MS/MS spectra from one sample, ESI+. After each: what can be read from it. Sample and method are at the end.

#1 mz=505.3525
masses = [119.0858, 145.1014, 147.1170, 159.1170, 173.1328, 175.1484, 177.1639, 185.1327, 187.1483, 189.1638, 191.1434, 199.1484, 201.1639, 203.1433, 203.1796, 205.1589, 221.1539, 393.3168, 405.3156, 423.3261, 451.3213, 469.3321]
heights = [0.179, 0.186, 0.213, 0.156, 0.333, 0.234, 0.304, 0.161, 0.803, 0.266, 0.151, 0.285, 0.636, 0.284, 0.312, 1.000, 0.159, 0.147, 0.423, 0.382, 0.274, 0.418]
assignment = ["C9H11+", "C11H13+", "C11H15+", "C12H15+", "C13H17+", "C13H19+", "C13H21+", "C14H17+", "C14H19+", "C14H21+", "C13H19O+", "C15H19+", "C15H21+", "C14H19O+", "C15H23+", "C14H21O+", "C14H21O2+", "C28H41O+", "C29H41O+", "C29H43O2+", "C30H43O3+", "C30H45O4+"]
ID: [M+H]+ of C30H48O6; a weak lead is Arjungenin, CC1(C)CCC2(C(=O)O)CCC3(C)C(=CCC4C5(C)CC(O)C(O)C(C)(CO)C5CCC43C)C2C1O or something close to it. It comes off at 307 s.
Possible structures for C30H48O6 [M+H]+ (probability): Myrianthic acid, CC1CCC2(C(=O)O)CCC3(C)C(=CCC4C5(C)CC(O)C(O)C(C)(CO)C5CCC43C)C2C1(C)O (15%); Arjungenin, CC1(C)CCC2(C(=O)O)CCC3(C)C(=CCC4C5(C)CC(O)C(O)C(C)(CO)C5CCC43C)C2C1O (10%); 1,2,3,19-Tetrahydroxyurs-12-en-28-oic acid, CC1CCC2(C(=O)O)CCC3(C)C(=CCC4C5(C)C(O)C(O)C(O)C(C)(C)C5CCC43C)C2C1(C)O (4%); none of these (71%)

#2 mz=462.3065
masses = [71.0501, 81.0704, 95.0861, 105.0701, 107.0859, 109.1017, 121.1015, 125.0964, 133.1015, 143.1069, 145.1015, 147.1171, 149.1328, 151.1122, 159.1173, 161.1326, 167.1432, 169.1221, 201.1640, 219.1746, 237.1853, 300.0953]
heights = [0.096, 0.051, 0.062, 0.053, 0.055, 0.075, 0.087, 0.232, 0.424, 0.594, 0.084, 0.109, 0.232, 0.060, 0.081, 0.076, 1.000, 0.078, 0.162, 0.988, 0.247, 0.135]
assignment = ["C4H7O+", "C6H9+", "C7H11+", "C8H9+", "C8H11+", "C8H13+", "C9H13+", "C8H13O+", "C10H13+", "C8H15O2+", "C11H13+", "C11H15+", "C11H17+", "C10H15O+", "C12H15+", "C12H17+", "C11H19O+", "C10H17O2+", "C15H21+", "C15H23O+", "C15H25O2+", ""]
ID: Likely formula C23H40O8 ([M+NH4]+, ion C23H44NO8+). It comes off at 309 s.

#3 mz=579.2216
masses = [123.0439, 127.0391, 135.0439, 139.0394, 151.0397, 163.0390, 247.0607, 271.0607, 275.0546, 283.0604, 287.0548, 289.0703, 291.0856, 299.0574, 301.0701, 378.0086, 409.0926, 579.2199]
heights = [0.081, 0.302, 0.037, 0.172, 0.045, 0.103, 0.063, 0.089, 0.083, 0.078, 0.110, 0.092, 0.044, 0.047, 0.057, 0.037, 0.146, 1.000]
assignment = ["C7H7O2+", "C6H7O3+", "C8H7O2+", "C7H7O3+", "C8H7O3+", "C9H7O3+", "C13H11O5+", "C15H11O5+", "C14H11O6+", "C16H11O5+", "C15H11O6+", "C15H13O6+", "", "", "", "", "C22H17O8+", "C30H36NaO10+ (precursor)"]
ID: Best ion formula, uncertain: C30H36NaO10+. It comes off at 311 s.

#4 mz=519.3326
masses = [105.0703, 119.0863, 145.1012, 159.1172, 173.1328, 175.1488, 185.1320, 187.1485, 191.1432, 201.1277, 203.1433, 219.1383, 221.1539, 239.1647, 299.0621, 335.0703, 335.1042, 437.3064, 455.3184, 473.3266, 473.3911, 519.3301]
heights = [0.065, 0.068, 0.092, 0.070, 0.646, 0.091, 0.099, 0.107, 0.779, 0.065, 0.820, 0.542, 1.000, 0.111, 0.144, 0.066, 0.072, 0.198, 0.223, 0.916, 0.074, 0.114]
assignment = ["C8H9+", "C9H11+", "C11H13+", "C12H15+", "C13H17+", "C13H19+", "C14H17+", "C14H19+", "C13H19O+", "C14H17O+", "C14H19O+", "C14H19O2+", "C14H21O2+", "C14H23O3+", "", "", "", "C29H41O3+", "C29H43O4+", "C29H45O5+", "", "C30H47O7+ (precursor)"]
ID: [M+H]+ of C30H46O7; a weak lead is CC1(C)CCC2(C(=O)O)CCC3(C)C(=CCC4C5(C)CC(O)C(O)C(C)(C(=O)O)C5CCC43C)C2C1O or something close to it. It comes off at 312 s.

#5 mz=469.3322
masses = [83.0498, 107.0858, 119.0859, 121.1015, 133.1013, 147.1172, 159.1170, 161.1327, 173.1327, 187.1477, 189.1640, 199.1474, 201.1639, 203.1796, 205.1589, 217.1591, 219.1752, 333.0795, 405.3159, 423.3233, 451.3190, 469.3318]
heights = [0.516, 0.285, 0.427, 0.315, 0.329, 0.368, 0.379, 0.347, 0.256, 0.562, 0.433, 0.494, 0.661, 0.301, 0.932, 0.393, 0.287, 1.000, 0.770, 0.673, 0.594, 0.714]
assignment = ["C5H7O+", "C8H11+", "C9H11+", "C9H13+", "C10H13+", "C11H15+", "C12H15+", "C12H17+", "C13H17+", "C14H19+", "C14H21+", "C15H19+", "C15H21+", "C15H23+", "C14H21O+", "C15H21O+", "C15H23O+", "", "C29H41O+", "", "C30H43O3+", "C30H45O4+ (precursor)"]
ID: Ion formula C30H45O4+; adduct and structure open. Likely class: Prenol lipids. It comes off at 314 s.

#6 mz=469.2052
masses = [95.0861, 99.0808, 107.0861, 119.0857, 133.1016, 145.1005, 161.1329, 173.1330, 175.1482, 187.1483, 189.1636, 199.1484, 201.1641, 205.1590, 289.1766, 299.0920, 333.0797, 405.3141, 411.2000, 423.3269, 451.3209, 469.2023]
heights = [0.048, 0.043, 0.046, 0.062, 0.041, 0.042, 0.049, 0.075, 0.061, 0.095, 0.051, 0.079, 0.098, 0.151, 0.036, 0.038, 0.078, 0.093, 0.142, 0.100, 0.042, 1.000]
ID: Mass differences fit C12H20O10 to 145.1005. Low-mass fragments fit 173.1330 C13H17+, 161.1329 C12H17+, 145.1005 C11H13+, 133.1016 C10H13+, 119.0857 C9H11+, 107.0861 C8H11+, 99.0808 C6H11O+, 95.0861 C7H11+. Formula: undetermined. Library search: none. It comes off at 316 s.

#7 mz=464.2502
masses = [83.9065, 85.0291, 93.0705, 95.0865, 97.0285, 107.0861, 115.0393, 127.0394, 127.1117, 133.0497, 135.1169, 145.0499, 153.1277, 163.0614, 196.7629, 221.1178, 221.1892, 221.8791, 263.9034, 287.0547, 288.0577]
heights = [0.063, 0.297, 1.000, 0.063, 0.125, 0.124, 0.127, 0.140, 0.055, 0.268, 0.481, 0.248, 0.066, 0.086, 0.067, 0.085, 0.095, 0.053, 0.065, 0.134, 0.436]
assignment = ["", "C4H5O2+", "C7H9+", "C7H11+", "C5H5O2+", "C8H11+", "C5H7O3+", "C6H7O3+", "C8H15O+", "C5H9O4+", "C10H15+", "C6H9O4+", "C10H17O+", "", "", "C13H17O3+", "C15H25O+", "", "", "", ""]
ID: [M+NH4]+ of C21H34O10; a weak lead is CC1(C)C2CC=C(COC3OC(COC4OCC(O)C(O)C4O)C(O)C(O)C3O)C1C2 or something close to it. It comes off at 317 s.

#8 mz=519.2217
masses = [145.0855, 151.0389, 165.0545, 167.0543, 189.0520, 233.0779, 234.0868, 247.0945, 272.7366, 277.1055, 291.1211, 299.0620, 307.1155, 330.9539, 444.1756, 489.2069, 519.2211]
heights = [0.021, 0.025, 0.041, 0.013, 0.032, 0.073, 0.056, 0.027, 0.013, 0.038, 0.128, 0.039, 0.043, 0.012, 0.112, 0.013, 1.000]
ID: Ion formula C27H35O10+; adduct and structure open. This scan alone may not settle the call. It comes off at 319 s.

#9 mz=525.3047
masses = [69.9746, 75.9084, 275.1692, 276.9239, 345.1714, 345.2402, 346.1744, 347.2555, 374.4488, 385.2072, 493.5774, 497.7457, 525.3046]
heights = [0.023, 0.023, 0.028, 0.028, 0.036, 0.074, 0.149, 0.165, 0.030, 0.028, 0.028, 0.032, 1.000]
assignment = ["", "", "", "", "", "C20H34NaO3+", "", "C20H36NaO3+", "", "", "", "", "C26H46NaO9+ (precursor)"]
ID: Likely formula C26H46O9 ([M+Na]+, ion C26H46NaO9+). This scan alone may not settle the call. It comes off at 319 s.

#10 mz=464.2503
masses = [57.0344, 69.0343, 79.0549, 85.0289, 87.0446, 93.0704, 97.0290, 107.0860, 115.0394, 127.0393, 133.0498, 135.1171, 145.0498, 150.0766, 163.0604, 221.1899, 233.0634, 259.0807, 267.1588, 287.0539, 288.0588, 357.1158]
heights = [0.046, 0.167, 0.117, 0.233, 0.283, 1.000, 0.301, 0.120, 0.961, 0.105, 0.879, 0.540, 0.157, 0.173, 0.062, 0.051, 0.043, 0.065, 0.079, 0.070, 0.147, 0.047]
assignment = ["C3H5O+", "C4H5O+", "C6H7+", "C4H5O2+", "C4H7O2+", "C7H9+", "C5H5O2+", "C8H11+", "C5H7O3+", "C6H7O3+", "C5H9O4+", "C10H15+", "C6H9O4+", "C5H12NO4+", "C6H11O5+", "C15H25O+", "", "C11H15O7+", "C15H23O4+", "", "", ""]
ID: [M+NH4]+ of C21H34O10; a weak lead is CC1(C)C2C=C(COC3OC(COC4OCC(O)(CO)C4O)C(O)C(O)C3O)CC1C2 or something close to it. It comes off at 322 s.
Possible structures for C21H34O10 [M+NH4]+ (probability): CC1(C)C2CC=C(COC3OC(COC4OCC(O)(CO)C4O)C(O)C(O)C3O)C1C2 (7%); CC1(C)C2CC=C(COC3OC(COC4OC(CO)C(O)C4O)C(O)C(O)C3O)C1C2 (6%); CC1(C)C2C=C(COC3OC(COC4OCC(O)(CO)C4O)C(O)C(O)C3O)CC1C2 (6%); CC1(C)C2CC=C(COC3OC(COC4OCC(O)C(O)C4O)C(O)C(O)C3O)C1C2 (5%); none of these (76%)

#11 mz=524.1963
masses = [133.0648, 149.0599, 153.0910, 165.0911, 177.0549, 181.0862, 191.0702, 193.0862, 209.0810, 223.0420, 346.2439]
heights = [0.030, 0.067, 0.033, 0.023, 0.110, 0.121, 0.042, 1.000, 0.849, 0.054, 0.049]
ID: Ranked ion formulas (unconfirmed): C21H34NO14+, score 0.81. The first would be C21H30O14 as [M+NH4]+. Assuming C21H34NO14+: fragments: 209.0810 C11H13O4+, 193.0862 C11H13O3+, 191.0702 C11H11O3+, 181.0862 C10H13O3+, 177.0549 C10H9O3+, 149.0599 C9H9O2+. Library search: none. It comes off at 326 s.

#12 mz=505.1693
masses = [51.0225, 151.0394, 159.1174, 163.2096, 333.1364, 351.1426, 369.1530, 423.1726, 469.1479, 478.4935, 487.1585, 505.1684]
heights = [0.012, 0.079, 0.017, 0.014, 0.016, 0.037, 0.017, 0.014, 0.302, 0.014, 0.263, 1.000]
assignment = ["C4H3+", "C8H7O3+", "C12H15+", "", "", "", "", "", "", "", "C23H28NaO10+", "C23H30NaO11+ (precursor)"]
ID: Best ion formula, uncertain: C23H30NaO11+. It comes off at 327 s.

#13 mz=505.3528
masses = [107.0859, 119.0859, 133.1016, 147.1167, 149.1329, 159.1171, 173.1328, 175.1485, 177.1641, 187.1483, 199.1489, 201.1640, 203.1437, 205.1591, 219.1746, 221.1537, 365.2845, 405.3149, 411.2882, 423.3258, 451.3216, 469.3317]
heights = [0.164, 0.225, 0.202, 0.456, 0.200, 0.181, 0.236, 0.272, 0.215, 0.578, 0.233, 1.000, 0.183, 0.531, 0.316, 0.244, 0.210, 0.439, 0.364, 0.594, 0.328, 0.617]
assignment = ["C8H11+", "C9H11+", "C10H13+", "C11H15+", "C11H17+", "C12H15+", "C13H17+", "C13H19+", "C13H21+", "C14H19+", "C15H19+", "C15H21+", "C14H19O+", "C14H21O+", "C15H23O+", "C14H21O2+", "", "C29H41O+", "C27H39O3+", "C29H43O2+", "C30H43O3+", "C30H45O4+"]
ID: [M+H]+ of C30H48O6; a weak lead is Arjungenin, CC1(C)CCC2(C(=O)O)CCC3(C)C(=CCC4C5(C)CC(O)C(O)C(C)(CO)C5CCC43C)C2C1O or something close to it. It comes off at 331 s.
Possible structures for C30H48O6 [M+H]+ (probability): Myrianthic acid, CC1CCC2(C(=O)O)CCC3(C)C(=CCC4C5(C)CC(O)C(O)C(C)(CO)C5CCC43C)C2C1(C)O (15%); Arjungenin, CC1(C)CCC2(C(=O)O)CCC3(C)C(=CCC4C5(C)CC(O)C(O)C(C)(CO)C5CCC43C)C2C1O (10%); 1,2,3,19-Tetrahydroxyurs-12-en-28-oic acid, CC1CCC2(C(=O)O)CCC3(C)C(=CCC4C5(C)C(O)C(O)C(O)C(C)(C)C5CCC43C)C2C1(C)O (4%); none of these (71%)

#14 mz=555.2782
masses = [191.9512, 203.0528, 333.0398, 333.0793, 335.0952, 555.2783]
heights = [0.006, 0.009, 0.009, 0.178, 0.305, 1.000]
assignment = ["", "", "", "C11H18NaO10+", "C11H20NaO10+", "C26H44NaO11+ (precursor)"]
ID: Likely formula C26H44O11 ([M+Na]+, ion C26H44NaO11+). It comes off at 332 s.

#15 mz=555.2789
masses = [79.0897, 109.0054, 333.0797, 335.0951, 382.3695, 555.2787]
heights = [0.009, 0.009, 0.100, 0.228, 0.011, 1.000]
assignment = ["", "", "C11H18NaO10+", "C11H20NaO10+", "", "C26H44NaO11+ (precursor)"]
ID: Best ion formula, uncertain: C26H44NaO11+. It comes off at 333 s.

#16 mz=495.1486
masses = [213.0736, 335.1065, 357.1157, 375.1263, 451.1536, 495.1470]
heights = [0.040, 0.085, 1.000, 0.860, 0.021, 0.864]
assignment = ["", "", "C14H22NaO9+", "C14H24NaO10+", "", "C21H28NaO12+ (precursor)"]
ID: Likely formula C21H28O12 ([M+Na]+, ion C21H28NaO12+). This scan alone may not settle the call. It comes off at 338 s.

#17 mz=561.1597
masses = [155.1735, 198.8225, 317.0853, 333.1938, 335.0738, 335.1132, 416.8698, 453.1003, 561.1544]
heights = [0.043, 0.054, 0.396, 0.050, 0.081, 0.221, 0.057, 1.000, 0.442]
assignment = ["", "", "C11H18NaO9+", "", "C14H16NaO8+", "C17H19O7+", "", "C18H22NaO12+", "C25H30NaO13+ (precursor)"]
ID: Best ion formula, uncertain: C25H30NaO13+. This scan alone may not settle the call. It comes off at 338 s.
Possible structures for C25H30O13 [M+Na]+ (probability): O=C(OCc1ccccc1)c1ccc(OC2OC(COC3OCC(O)C(O)C3O)C(O)C(O)C2O)cc1O (8%); O=C(OCc1ccccc1)c1c(O)cccc1OC1OC(CO)C(O)C(O)C1OC1OCC(O)(CO)C1O (3%); none of these (89%)

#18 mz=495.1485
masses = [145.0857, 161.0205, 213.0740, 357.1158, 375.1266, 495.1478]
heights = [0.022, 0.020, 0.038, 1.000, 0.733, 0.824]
assignment = ["", "", "", "C14H22NaO9+", "C14H24NaO10+", "C21H28NaO12+ (precursor)"]
ID: Best ion formula, uncertain: C21H28NaO12+. This scan alone may not settle the call. It comes off at 340 s.

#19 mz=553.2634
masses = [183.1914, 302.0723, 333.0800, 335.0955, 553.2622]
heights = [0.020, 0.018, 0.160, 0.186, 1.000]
assignment = ["", "", "C11H18NaO10+", "C11H20NaO10+", "C26H42NaO11+ (precursor)"]
ID: Best ion formula, uncertain: C26H42NaO11+. It comes off at 340 s.

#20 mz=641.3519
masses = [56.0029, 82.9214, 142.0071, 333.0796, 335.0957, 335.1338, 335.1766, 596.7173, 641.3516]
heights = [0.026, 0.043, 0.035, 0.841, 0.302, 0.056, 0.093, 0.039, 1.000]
assignment = ["", "", "", "C11H18NaO10+", "C11H20NaO10+", "C14H23O9+", "", "", "C31H54NaO12+ (precursor)"]
ID: Best ion formula, uncertain: C31H54NaO12+. This scan alone may not settle the call. It comes off at 356 s.

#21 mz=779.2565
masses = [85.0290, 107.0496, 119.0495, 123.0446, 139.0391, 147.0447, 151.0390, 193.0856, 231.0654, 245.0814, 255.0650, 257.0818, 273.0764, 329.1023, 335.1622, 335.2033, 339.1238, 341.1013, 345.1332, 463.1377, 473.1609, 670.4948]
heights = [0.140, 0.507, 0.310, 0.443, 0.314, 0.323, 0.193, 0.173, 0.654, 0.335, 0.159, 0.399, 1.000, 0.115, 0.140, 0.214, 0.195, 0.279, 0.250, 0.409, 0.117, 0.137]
assignment = ["C4H5O2+", "C7H7O+", "C8H7O+", "C7H7O2+", "C7H7O3+", "C9H7O2+", "C8H7O3+", "C11H13O3+", "C13H11O4+", "C14H13O4+", "C15H11O4+", "C15H13O4+", "C15H13O5+", "C18H17O6+", "", "", "C20H19O5+", "C19H17O6+", "C19H21O6+", "C26H23O8+", "C28H25O7+", ""]
ID: Best ion formula, uncertain: C40H43O16+. It comes off at 367 s.

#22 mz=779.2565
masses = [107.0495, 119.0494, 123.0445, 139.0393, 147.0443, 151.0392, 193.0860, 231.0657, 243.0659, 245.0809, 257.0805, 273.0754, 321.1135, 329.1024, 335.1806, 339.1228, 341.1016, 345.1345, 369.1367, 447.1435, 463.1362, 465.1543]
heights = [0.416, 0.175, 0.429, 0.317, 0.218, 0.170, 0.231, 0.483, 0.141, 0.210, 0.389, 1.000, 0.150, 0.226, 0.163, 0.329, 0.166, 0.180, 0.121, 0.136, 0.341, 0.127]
assignment = ["C7H7O+", "C8H7O+", "C7H7O2+", "C7H7O3+", "C9H7O2+", "C8H7O3+", "C11H13O3+", "C13H11O4+", "C14H11O4+", "C14H13O4+", "C15H13O4+", "C15H13O5+", "C20H17O4+", "C18H17O6+", "C26H23+", "C20H19O5+", "C19H17O6+", "C19H21O6+", "", "C26H23O7+", "", "C26H25O8+"]
ID: Best ion formula, uncertain: C40H43O16+. It comes off at 367 s.

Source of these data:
Species: Quercus muehlenbergii
MS platform: Orbitrap Fusion
Material: stem
Setting: botanical garden, adult live plants
Study: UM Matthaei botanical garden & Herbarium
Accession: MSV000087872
